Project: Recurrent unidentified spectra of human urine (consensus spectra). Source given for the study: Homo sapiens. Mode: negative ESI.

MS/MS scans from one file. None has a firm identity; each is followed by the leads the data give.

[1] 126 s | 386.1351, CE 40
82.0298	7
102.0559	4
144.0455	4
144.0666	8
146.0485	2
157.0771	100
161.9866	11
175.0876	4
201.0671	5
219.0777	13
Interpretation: By mass alone: 144.0666 C6H10NO3-, 82.0298 C4H4NO-.

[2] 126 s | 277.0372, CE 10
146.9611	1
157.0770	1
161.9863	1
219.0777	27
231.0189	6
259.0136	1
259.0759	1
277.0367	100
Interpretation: Likely calcium adduct ion: CaC7H13N2O7-.

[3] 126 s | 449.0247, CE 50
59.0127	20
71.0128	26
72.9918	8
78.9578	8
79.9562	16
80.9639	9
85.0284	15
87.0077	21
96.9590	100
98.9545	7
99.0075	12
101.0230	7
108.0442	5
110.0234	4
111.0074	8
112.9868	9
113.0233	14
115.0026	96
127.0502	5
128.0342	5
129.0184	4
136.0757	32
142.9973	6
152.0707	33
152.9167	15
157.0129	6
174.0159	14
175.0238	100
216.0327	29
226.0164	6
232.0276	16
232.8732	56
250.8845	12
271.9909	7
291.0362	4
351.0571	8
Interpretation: Best ion formula, uncertain: C12H17O16S-.
Peak formulas, by exact mass: 59.0127 C2H3O2-; 71.0128 C3H3O2-; 85.0284 C4H5O2-; 87.0077 C3H3O3-; 96.9590 HO4S-; 99.0075 C4H3O3-; 112.9868 C4HO4-; 113.0233 C5H5O3-; 115.0026 C4H3O4-; 129.0184 C5H5O4-; 174.0159 C6H6O6-•; 175.0238 C6H7O6-; 351.0571 C12H15O12- (H2O4S lost)

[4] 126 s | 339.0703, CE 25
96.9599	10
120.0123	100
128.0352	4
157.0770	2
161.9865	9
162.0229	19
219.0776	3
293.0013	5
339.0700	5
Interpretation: Formula candidates: C11H19N2O6S2-, score 0.13.

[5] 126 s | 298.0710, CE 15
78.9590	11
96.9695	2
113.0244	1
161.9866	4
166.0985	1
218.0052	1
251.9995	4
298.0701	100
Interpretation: Tentatively O=C(O)C1CCCN1CC(O)C(O)COP(=O)(O)O or a related isomer (C9H18NO8P, [M-H]-).
Peak formulas, by exact mass: 78.9590 O3P-; 96.9695 H2O4P-; 113.0244 C5H5O3-; 298.0701 C9H17NO8P- precursor
Candidates for C9H18NO8P [M-H]-, with the chance of each: O=C(O)C1CCCN1CC(O)C(O)COP(=O)(O)O (0.41); Phosphopantothenic acid, CC(C)(COP(=O)(O)O)C(O)C(=O)NCCC(=O)O (0.19); other (0.40)

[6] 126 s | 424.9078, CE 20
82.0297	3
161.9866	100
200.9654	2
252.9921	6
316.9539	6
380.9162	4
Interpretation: Reads as inorganic or metal-containing ion.

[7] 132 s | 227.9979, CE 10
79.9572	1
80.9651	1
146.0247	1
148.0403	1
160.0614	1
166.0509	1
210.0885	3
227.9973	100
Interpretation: Likely formula C8H7NO5S ([M-H]-, ion C8H6NO5S-).
Peak formulas, by exact mass: 80.9651 HO3S-; 148.0403 C8H6NO2- (SO3 lost); 227.9973 C8H6NO5S- precursor
Candidates for C8H7NO5S [M-H]-, with the chance of each: (2-oxo-1,3-dihydroindol-5-yl) hydrogen sulfate, O=C1Cc2cc(OS(=O)(=O)O)ccc2N1 (0.16); (5-hydroxy-1H-indol-6-yl) hydrogen sulfate, O=S(=O)(O)Oc1cc2[nH]ccc2cc1O (0.16); other (0.68)

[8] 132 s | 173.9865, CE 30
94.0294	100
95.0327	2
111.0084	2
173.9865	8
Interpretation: Likely formula C5H5NO4S ([M-H]-, ion C5H4NO4S-).
Peak formulas, by exact mass: 94.0294 C5H4NO- (SO3 lost); 173.9865 C5H4NO4S- precursor

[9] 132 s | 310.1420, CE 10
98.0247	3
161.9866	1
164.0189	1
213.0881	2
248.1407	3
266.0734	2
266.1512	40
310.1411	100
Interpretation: Likely formula C14H21N3O5 ([M-H]-, ion C14H20N3O5-).
Peak formulas, by exact mass: 98.0247 C4H4NO2-; 213.0881 C9H13N2O4- (C5H7NO lost); 248.1407 C13H18N3O2- (CH2O3 lost); 266.1512 C13H20N3O3- (CO2 lost); 310.1411 C14H20N3O5- precursor

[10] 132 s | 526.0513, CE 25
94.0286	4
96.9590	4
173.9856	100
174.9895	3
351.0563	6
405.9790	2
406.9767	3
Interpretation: Reads as inorganic or metal-containing ion.

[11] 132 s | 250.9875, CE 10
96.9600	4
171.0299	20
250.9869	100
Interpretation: Best ion formula, uncertain: C7H7O8S-.
Peak formulas, by exact mass: 96.9600 HO4S-; 171.0299 C7H7O5- (SO3 lost); 250.9869 C7H7O8S- precursor

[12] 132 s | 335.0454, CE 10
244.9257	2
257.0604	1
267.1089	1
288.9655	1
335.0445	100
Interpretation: Composition C12H15O9S-; not identified further. This scan alone may not settle the call.

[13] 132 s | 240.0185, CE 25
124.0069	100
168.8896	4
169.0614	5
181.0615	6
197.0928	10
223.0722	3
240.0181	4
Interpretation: Formula candidates: C6H10NO7S-, score 0.36.

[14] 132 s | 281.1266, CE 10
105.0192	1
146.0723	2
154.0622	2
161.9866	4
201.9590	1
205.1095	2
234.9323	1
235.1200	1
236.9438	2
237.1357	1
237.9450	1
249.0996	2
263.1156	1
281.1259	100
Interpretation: Mass differences fit H2O to 263.1156, CH4O to 249.0996, CO2 to 237.1357, CH2O2 to 235.1200. By mass alone: 105.0192 C3H5O4-.

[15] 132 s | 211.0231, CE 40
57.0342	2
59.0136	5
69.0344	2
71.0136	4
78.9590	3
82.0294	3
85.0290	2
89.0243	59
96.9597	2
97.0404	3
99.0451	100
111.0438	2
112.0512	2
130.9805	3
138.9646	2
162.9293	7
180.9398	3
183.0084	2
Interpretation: By mass alone: 89.0243 C3H5O3-, 59.0136 C2H3O2-. Possible markers: 89.0243 (lactate). Formula candidates: C5H11N2O3S2-, score 0.28.

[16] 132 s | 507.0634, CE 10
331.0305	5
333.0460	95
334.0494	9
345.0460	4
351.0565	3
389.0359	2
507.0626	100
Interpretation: Formula candidates: C22H19O12S-, score 0.10.
